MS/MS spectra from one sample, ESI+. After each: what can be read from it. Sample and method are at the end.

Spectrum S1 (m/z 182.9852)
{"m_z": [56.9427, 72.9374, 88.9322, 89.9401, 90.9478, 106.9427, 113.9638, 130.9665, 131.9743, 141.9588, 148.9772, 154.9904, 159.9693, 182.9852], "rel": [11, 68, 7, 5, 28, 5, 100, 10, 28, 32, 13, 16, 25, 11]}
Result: Reads as inorganic or metal-containing ion. tR 184 s.

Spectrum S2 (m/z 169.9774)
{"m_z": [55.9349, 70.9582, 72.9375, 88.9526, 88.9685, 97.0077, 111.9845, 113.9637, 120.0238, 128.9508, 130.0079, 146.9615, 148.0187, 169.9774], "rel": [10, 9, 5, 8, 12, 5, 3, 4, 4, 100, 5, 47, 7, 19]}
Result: Reads as inorganic or metal-containing ion. tR 185 s.

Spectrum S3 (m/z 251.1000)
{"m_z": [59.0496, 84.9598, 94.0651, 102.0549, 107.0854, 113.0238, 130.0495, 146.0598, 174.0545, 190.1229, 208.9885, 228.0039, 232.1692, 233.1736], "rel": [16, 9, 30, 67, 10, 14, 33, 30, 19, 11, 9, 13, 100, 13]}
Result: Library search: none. Formula: undetermined. By mass alone: 130.0495 C5H8NO3+, 113.0238 C5H5O3+, 102.0549 C4H8NO2+, 94.0651 C6H8N+, 59.0496 C3H7O+. tR 186 s.

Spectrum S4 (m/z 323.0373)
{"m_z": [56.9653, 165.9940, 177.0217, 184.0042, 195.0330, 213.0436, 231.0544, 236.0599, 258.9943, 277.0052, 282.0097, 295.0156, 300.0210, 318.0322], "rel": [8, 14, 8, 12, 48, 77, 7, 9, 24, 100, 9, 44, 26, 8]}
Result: Reads as calcium adduct ion (CaC12H15N2O4S+). tR 187 s.

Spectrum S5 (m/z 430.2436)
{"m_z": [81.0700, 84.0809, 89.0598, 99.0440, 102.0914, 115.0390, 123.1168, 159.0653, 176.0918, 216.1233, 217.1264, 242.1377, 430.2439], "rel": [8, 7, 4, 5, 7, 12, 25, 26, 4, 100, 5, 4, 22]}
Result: [M+H]+ of C21H35NO8, probably COC(=O)CCC(=O)OCCN1C(C)(C)CC(OC(=O)CCC(=O)OC)CC1(C)C. tR 187 s.
Chance of each structure for C21H35NO8 [M+H]+: COC(=O)CCC(=O)OCCN1C(C)(C)CC(OC(=O)CCC(=O)OC)CC1(C)C: 0.78; something else: 0.22
Peak formulas, by exact mass: 430.2439 = C21H36NO8+ (precursor); 216.1233 = C10H18NO4+; 176.0918 = C7H14NO4+; 159.0653 = C7H11O4+ from *CCOC(=O)CCC(=O)OC; 123.1168 = C9H15+; 115.0390 = C5H7O3+ from *C(=O)CCC(=O)OC; 102.0914 = C5H12NO+; 99.0440 = C5H7O2+; 84.0809 = C5H10N+ tetrahydropyridinium (piperidine type); 81.0700 = C6H9+

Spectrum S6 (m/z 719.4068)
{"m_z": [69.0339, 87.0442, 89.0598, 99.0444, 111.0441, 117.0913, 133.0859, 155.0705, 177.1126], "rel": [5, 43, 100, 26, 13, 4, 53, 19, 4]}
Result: Best ion formula, uncertain: C32H63O17+. Another ion of the same compound would help confirm this. tR 189 s.
Peak formulas, by exact mass: 155.0705 = C8H11O3+; 133.0859 = C6H13O3+; 111.0441 = C6H7O2+; 99.0444 = C5H7O2+; 89.0598 = C4H9O2+; 87.0442 = C4H7O2+; 69.0339 = C4H5O+

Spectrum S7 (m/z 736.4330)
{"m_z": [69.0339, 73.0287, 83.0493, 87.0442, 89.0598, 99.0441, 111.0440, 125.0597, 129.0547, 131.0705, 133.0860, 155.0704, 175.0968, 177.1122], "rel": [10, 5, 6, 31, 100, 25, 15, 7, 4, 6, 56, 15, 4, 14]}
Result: Likely formula C32H62O17 ([M+NH4]+, ion C32H66NO17+). tR 189 s.
Chance of each structure for C32H62O17 [M+NH4]+: OCCOCCOCCOCCOCCOCCOCCOC1COC2C(OCCOCCOCCOCCOCCOCCO)COC12 (in silico): 0.12; something else: 0.88
Peak formulas, by exact mass: 177.1122 = C8H17O4+; 175.0968 = C8H15O4+; 155.0704 = C8H11O3+; 133.0860 = C6H13O3+; 131.0705 = C6H11O3+; 125.0597 = C7H9O2+; 111.0440 = C6H7O2+; 99.0441 = C5H7O2+; 89.0598 = C4H9O2+; 87.0442 = C4H7O2+; 83.0493 = C5H7O+; 73.0287 = C3H5O2+; 69.0339 = C4H5O+

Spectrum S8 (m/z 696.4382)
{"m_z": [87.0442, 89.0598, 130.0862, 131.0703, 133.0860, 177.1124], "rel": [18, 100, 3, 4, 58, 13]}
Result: [M+NH4]+ of C30H62O16, probably HO-PEG15-OH, OCCOCCOCCOCCOCCOCCOCCOCCOCCOCCOCCOCCOCCOCCOCCO. tR 190 s.
Chance of each structure for C30H62O16 [M+NH4]+: HO-PEG15-OH, OCCOCCOCCOCCOCCOCCOCCOCCOCCOCCOCCOCCOCCOCCOCCO: 0.89; something else: 0.11
Peak formulas, by exact mass: 177.1124 = C8H17O4+ from *CCOCCOCCOCCO; 133.0860 = C6H13O3+ from *CCOCCOCCO; 131.0703 = C6H11O3+; 89.0598 = C4H9O2+ from *CCOCCO; 87.0442 = C4H7O2+

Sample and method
Organism: Mus musculus
MS platform: Q Exactive
Preparation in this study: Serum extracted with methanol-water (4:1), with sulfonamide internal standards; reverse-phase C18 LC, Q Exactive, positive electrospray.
Study design: Mouse serum metabolomics comparing sleep-deprived mice with controls. Serum was collected at necropsy and analysed by untargeted LC-MS/MS in positive mode.
Strain: C57BL/6N
Material: serum
Treatment: sleep deprivation
Extract: methanol-water (4:1)
Method: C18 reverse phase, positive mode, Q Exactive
Data set: ONR Primary - plasma
